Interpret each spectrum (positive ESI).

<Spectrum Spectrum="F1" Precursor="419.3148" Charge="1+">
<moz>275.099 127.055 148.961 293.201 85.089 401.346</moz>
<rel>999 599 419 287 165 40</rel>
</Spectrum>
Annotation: The ion is C26H43O4+. A better scan would help confirm this. Some main peaks are unassigned, so the spectrum may be mixed. It comes off at 848 s.

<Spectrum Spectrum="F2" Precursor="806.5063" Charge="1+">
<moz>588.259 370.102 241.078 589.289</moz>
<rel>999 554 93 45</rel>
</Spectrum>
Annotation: Best ion formula, uncertain: C48H69N3NaO6+. A better scan would help confirm this. Some main peaks are unassigned, so the spectrum may be mixed. It comes off at 853 s.

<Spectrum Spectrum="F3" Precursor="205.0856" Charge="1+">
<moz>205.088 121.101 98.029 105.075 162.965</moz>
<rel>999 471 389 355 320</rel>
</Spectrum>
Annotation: Best ion formula, uncertain: C12H13O3+. It comes off at 853 s.

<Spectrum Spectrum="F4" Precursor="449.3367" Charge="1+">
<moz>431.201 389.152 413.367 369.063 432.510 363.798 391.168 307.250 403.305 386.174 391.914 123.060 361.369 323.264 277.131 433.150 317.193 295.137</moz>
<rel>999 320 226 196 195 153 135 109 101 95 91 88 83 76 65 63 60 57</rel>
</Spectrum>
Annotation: Best ion formula, uncertain: C26H45N2O4+. A better scan would help confirm this. Some main peaks are unassigned, so the spectrum may be mixed. It comes off at 856 s.

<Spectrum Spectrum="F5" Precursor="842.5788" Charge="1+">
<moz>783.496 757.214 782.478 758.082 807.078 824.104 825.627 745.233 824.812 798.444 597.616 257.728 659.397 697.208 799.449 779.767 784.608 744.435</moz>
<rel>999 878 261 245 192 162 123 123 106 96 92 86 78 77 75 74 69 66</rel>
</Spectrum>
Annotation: Best ion formula, uncertain: C50H76N5O6+. Another ion of the same compound would help confirm this. Some main peaks are unassigned, so the spectrum may be mixed. It comes off at 872 s.

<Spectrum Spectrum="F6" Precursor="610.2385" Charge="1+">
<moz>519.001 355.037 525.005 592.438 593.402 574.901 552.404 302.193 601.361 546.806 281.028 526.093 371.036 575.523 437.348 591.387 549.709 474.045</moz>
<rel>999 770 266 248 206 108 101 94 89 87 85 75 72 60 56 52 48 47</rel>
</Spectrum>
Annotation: Reads as siloxane background ion. A better scan would help confirm this. It comes off at 874 s.

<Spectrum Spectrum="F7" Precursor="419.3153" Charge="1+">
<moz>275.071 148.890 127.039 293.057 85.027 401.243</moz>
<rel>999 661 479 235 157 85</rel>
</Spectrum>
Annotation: The ion is C26H43O4+. A better scan would help confirm this. Some main peaks are unassigned, so the spectrum may be mixed. It comes off at 875 s.

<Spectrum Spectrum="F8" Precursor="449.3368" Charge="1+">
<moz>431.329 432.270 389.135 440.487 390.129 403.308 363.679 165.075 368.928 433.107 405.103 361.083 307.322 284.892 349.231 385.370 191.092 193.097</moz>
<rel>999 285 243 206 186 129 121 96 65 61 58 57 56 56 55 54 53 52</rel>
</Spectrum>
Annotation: Likely formula C26H44N2O4 ([M+H]+, ion C26H45N2O4+). It comes off at 878 s.
Annotated peaks: m/z 431.329 C26H43N2O3+ loss of H2O; m/z 403.308 C25H41NO3+•; m/z 193.097 C10H13N2O2+

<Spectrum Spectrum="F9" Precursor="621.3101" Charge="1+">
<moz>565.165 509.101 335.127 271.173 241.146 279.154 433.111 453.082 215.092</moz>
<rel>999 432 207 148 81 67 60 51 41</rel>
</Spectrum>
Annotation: The ion is C33H51O7P2+. A better scan would help confirm this. Some main peaks are unassigned, so the spectrum may be mixed. It comes off at 882 s.

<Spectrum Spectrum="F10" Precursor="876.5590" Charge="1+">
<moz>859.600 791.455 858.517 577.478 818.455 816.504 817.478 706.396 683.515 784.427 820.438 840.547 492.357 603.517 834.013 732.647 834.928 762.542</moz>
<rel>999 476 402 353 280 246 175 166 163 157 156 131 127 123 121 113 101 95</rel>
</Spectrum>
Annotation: Best ion formula, uncertain: C45H83NO13P+. A better scan would help confirm this. It comes off at 894 s.

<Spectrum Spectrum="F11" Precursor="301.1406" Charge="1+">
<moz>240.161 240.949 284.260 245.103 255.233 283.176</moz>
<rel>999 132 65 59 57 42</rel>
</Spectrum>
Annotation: The ion is C16H22NaO4+. Another ion of the same compound would help confirm this. Some main peaks are unassigned, so the spectrum may be mixed. It comes off at 903 s.

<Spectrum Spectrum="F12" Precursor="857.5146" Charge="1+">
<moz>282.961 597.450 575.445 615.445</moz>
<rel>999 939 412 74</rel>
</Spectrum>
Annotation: Likely formula C43H79O13P ([M+Na]+, ion C43H79NaO13P+). A better scan would help confirm this. It comes off at 905 s.
Annotated peaks: m/z 575.445 C32H64O6P+

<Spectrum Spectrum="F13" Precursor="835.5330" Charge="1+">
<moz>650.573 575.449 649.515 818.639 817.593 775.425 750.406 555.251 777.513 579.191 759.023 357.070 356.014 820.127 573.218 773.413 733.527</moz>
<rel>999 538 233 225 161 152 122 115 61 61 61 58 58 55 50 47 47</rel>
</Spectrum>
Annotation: Best ion formula, uncertain: C48H76NaO10+. It comes off at 906 s.

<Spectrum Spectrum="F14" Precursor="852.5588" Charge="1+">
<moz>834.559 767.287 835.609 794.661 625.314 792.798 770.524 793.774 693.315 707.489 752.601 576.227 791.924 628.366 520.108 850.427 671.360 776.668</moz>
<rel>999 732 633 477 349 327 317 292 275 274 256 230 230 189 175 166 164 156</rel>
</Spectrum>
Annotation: Best ion formula, uncertain: C43H83NO13P+. Another ion of the same compound would help confirm this. It comes off at 907 s.

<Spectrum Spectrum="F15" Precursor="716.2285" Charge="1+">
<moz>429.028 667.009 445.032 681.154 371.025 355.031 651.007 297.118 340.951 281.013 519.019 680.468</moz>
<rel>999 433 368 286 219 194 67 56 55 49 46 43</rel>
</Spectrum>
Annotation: Reads as siloxane background ion. A better scan would help confirm this. It comes off at 909 s.

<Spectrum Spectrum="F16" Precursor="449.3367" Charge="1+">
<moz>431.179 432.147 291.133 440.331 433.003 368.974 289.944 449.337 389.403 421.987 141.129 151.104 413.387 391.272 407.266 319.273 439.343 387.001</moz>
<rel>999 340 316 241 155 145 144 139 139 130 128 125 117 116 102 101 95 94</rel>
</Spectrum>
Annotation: Best ion formula, uncertain: C26H45N2O4+. A better scan would help confirm this. Some main peaks are unassigned, so the spectrum may be mixed. It comes off at 924 s.

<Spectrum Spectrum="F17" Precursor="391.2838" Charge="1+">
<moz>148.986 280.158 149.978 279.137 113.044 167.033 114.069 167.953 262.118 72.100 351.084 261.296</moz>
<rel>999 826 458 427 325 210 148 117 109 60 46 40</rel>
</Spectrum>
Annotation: Likely formula C24H38O4 ([M+H]+, ion C24H39O4+). Some main peaks are unassigned, so the spectrum may be mixed. It comes off at 925 s.

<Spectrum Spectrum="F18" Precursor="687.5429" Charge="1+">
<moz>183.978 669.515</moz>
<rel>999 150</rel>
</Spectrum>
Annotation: Reads as inorganic or metal-containing ion. It comes off at 927 s.

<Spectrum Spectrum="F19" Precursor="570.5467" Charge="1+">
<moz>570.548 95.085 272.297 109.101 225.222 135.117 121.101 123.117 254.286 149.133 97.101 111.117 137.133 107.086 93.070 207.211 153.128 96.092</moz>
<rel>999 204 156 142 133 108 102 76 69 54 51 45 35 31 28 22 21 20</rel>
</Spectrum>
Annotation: Fragments with one fitting formula: 153.128 C10H17O+, 149.133 C11H17+, 137.133 C10H17+, 135.117 C10H15+, 123.117 C9H15+, 121.101 C9H13+, 111.117 C8H15+, 109.101 C8H13+, 107.086 C8H11+, 97.101 C7H13+, 95.085 C7H11+, 93.070 C7H9+. No formula scored well. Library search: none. It comes off at 927 s.

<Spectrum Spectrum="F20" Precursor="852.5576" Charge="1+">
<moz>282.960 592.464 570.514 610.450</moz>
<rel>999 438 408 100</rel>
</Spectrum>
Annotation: Best ion formula, uncertain: C43H83NO13P+. Another ion of the same compound would help confirm this. Some main peaks are unassigned, so the spectrum may be mixed. It comes off at 929 s.

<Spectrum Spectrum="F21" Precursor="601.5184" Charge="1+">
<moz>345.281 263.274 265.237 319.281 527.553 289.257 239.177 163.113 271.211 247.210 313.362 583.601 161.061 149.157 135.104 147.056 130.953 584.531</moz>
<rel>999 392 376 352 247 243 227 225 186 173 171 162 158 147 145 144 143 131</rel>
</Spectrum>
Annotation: Best ion formula, uncertain: C39H69O4+. Some main peaks are unassigned, so the spectrum may be mixed. It comes off at 943 s.

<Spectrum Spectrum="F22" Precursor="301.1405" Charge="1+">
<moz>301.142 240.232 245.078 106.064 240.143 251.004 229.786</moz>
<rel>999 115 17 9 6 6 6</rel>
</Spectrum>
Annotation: Likely formula C16H22O4 ([M+Na]+, ion C16H22NaO4+). It comes off at 947 s.

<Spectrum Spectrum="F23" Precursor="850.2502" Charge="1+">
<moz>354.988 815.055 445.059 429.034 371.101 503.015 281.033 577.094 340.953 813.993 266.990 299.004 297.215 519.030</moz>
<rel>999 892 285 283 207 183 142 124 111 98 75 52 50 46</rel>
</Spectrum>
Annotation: Reads as siloxane background ion. A better scan would help confirm this. It comes off at 950 s.

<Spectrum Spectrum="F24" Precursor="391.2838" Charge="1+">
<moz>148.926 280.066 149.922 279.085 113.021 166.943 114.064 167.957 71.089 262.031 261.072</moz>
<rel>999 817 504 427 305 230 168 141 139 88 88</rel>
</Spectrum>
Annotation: Best ion formula, uncertain: C24H39O4+. A better scan would help confirm this. Some main peaks are unassigned, so the spectrum may be mixed. It comes off at 951 s.

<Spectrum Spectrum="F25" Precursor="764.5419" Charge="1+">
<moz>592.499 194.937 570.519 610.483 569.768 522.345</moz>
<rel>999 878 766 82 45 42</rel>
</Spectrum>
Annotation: Best ion formula, uncertain: C40H79NO10P+. A better scan would help confirm this. It comes off at 953 s.

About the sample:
Organism: Homo sapiens
Instrument: LTQ Velos ETD
Sample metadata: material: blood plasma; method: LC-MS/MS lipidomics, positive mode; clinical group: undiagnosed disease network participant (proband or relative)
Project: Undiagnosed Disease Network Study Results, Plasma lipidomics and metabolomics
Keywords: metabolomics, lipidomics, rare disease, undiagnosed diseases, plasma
